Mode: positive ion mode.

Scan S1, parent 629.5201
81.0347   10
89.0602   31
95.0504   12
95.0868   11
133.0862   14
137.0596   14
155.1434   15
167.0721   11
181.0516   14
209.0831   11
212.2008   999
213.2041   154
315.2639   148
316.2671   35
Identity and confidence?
Tentative composition C34H69N4O6+. It comes off at 3.7 min.
Peak assignments: 212.2008: C13H26NO+ | 315.2639: C17H35N2O3+
Structure candidates for C17H35N2O3 [2M+H]+, most likely first: carboxymethyl-[3-(decanoylamino)propyl]-dimethylazanium, CCCCCCCCCC(=O)NCCC[N+](C)(C)CC(=O)O 0.30 | CCCCCCCCCC(=O)NCC(C)[N+](C)(C)CC(=O)O 0.04 | not listed 0.66

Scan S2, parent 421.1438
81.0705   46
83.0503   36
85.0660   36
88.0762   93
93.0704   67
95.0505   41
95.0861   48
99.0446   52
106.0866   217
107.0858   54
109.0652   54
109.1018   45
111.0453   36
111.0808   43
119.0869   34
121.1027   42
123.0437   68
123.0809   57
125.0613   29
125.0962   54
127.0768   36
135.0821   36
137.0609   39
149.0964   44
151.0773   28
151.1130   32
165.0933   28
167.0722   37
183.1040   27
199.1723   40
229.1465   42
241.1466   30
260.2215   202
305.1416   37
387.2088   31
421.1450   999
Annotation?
Fragments with one fitting formula: 149.0964 C10H13O+, 125.0962 C8H13O+, 123.0809 C8H11O+, 111.0808 C7H11O+, 109.1018 C8H13+, 109.0652 C7H9O+, 107.0858 C8H11+, 106.0866 C4H12NO2+, 99.0446 C5H7O2+, 95.0861 C7H11+, 93.0704 C7H9+, 88.0762 C4H10NO+, 81.0705 C6H9+. Formula: undetermined. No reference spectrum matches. It comes off at 3.7 min.

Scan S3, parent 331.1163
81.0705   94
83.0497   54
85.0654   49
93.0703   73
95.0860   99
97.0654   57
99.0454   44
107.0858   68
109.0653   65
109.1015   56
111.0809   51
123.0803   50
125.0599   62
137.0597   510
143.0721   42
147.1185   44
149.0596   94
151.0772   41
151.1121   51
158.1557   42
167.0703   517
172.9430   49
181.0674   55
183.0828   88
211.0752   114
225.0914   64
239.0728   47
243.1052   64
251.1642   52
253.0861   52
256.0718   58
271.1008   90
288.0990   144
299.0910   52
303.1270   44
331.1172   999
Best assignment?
C18H19O6+; most likely C18H18O6 as [M+H]+. No structure assigned. It comes off at 3.7 min.
Peak assignments: 81.0705: C6H9+ | 83.0497: C5H7O+ | 85.0654: C5H9O+ | 93.0703: C7H9+ | 95.0860: C7H11+ | 97.0654: C6H9O+ | 107.0858: C8H11+ | 109.0653: C7H9O+ | 109.1015: C8H13+ | 111.0809: C7H11O+ | 123.0803: C8H11O+ | 125.0599: C7H9O2+ | 137.0597: C8H9O2+ | 149.0596: C9H9O2+ | 151.1121: C10H15O+ | 167.0703: C9H11O3+ | 211.0752: C14H11O2+ | 225.0914: C15H13O2+ | 253.0861: C16H13O3+ | 288.0990: C16H16O5+• | 299.0910: C17H15O5+ | 331.1172: C18H19O6+ (precursor)

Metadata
Listed for the study as a whole: Homo sapiens, environmental samples
MS platform: Orbitrap (Q-Exactive)
Study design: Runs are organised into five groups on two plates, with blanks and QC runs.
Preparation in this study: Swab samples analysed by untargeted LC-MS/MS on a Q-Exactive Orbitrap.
This injection: material: swab
Repository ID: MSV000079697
